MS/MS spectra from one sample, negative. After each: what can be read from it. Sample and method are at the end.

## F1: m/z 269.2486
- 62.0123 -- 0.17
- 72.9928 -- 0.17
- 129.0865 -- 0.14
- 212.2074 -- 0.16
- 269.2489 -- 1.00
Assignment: Ion formula probably C17H33O2-. A better scan would help confirm this. The spectrum may be mixed. RT 1.2 min. Energy setting: 30.

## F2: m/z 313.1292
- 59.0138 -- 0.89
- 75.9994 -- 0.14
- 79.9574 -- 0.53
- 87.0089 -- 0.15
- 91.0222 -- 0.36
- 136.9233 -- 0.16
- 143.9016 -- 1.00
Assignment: Ion formula probably C15H21O7-. A better scan would help confirm this. The spectrum may be mixed. RT 1.2 min. Energy setting: 30.

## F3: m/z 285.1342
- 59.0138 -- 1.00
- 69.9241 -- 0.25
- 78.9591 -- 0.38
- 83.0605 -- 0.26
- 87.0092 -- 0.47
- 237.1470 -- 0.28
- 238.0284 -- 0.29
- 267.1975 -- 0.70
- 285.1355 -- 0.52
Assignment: Ion formula probably C14H21O6-. The spectrum may be mixed. RT 1.2 min. Energy setting: 30.

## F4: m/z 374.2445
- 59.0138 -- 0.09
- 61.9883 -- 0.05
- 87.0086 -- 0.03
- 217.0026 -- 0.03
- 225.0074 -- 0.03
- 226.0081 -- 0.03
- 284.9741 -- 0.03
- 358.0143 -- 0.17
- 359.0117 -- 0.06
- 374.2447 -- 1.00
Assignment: Reads as magnesium adduct ion (MgC17H38N2O3S-). RT 1.2 min. Energy setting: 30.

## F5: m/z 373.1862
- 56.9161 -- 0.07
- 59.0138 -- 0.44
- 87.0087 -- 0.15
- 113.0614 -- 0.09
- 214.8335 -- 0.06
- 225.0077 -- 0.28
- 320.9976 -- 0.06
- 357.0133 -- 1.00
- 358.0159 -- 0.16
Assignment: Composition C18H29O8-; not identified further. A better scan would help confirm this. Much of the strong signal is not assigned to this ion. The spectrum may be mixed. RT 1.2 min. Energy setting: 30.

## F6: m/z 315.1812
- 59.0139 -- 1.00 = C2H3O2-
- 87.0091 -- 0.27 = C3H3O3-
- 217.0721 -- 0.18 = C9H13O6-
- 225.0086 -- 0.29
- 283.0060 -- 0.11
- 296.3121 -- 0.12
- 315.1833 -- 0.25 = precursor
Assignment: Composition C16H27O6-; not identified further. A better scan would help confirm this. The spectrum may be mixed. RT 1.2 min. Energy setting: 30.

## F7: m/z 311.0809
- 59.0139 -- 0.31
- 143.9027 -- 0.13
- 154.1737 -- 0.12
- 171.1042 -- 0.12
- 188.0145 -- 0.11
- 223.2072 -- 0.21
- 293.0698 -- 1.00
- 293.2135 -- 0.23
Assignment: Neutral losses: H2O to 293.0698. The spectrum may be mixed. RT 1.2 min. Energy setting: 30.

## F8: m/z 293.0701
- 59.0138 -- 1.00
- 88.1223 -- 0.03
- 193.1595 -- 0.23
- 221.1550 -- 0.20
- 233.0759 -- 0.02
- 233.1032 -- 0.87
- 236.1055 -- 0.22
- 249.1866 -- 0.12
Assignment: Candidate ion formulas, none certain: C11H17O7S- (48% of fragment height). The spectrum may be mixed. RT 1.2 min. Energy setting: 30.

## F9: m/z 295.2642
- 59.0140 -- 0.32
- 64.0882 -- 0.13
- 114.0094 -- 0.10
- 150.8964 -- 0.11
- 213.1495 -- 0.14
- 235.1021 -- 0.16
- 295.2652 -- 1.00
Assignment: Ion formula probably C19H35O2-. A better scan would help confirm this. The spectrum may be mixed. RT 1.2 min. Energy setting: 30.

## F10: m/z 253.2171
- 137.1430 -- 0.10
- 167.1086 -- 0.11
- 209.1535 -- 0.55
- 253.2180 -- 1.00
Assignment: Ion C16H29O2-, likely [M-H]- of C16H30O2; structure open. The spectrum may be mixed. RT 1.2 min. Energy setting: 30.

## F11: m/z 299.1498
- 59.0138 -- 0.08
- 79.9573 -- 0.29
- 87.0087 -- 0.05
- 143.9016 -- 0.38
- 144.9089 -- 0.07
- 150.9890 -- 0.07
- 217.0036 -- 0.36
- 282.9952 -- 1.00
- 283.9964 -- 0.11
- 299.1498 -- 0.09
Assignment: Ion formula probably C15H23O6-. Another ion of the same compound would help confirm this. The spectrum may be mixed. RT 1.2 min. Energy setting: 30.

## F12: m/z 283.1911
- 53.8958 -- 0.18
- 57.0344 -- 0.33 = C3H5O-
- 59.0136 -- 0.53 = C2H3O2-
- 81.0340 -- 0.28 = C5H5O-
- 83.0501 -- 0.47 = C5H7O-
- 99.0452 -- 0.20 = C5H7O2-
- 122.0257 -- 0.18
- 201.0247 -- 0.74
- 265.1809 -- 0.19 = C16H25O3-
- 283.1912 -- 1.00 = precursor
Assignment: Ion formula probably C16H27O4-. A better scan would help confirm this. The spectrum may be mixed. RT 1.2 min. Energy setting: 30.

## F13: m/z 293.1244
- 59.0138 -- 1.00 = C2H3O2-
- 112.0674 -- 0.04
- 190.7966 -- 0.03
- 192.1157 -- 0.06
- 193.1596 -- 0.37
- 220.1464 -- 0.11
- 221.1548 -- 0.38
- 233.1036 -- 0.78 = C10H17O6-
- 236.1057 -- 0.41
- 249.1864 -- 0.15
Assignment: Ion formula probably C12H21O8-. Another ion of the same compound would help confirm this. The spectrum may be mixed. RT 1.2 min. Energy setting: 30.

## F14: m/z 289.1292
- 59.0138 -- 1.00 = C2H3O2-
- 87.0089 -- 0.18 = C3H3O3-
- 97.0656 -- 0.15 = C6H9O-
- 214.9759 -- 0.13
- 289.1317 -- 0.38 = precursor
Assignment: Ion formula probably C13H21O7-. RT 1.2 min. Energy setting: 30.

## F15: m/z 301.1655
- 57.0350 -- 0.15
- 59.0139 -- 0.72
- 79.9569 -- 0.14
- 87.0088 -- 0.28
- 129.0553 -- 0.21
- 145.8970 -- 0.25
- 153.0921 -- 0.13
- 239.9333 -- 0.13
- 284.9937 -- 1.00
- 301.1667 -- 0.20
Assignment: Not annotated. The spectrum may be mixed. RT 1.2 min. Energy setting: 30.

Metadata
Source: Caenorhabditis elegans
Instrument: Thermo Orbitrap ID-X Tribrid
Preparation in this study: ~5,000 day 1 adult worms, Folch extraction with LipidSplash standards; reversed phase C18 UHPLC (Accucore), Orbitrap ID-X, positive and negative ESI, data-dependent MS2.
Material: whole worms (day 1 adults)
Medium: NGM plates with OP50, 51 mM NaCl
Time: day 1 adult
Method: negative mode lipidomics, C18
Genotype: osm-8(dr170) mutant
Dataset: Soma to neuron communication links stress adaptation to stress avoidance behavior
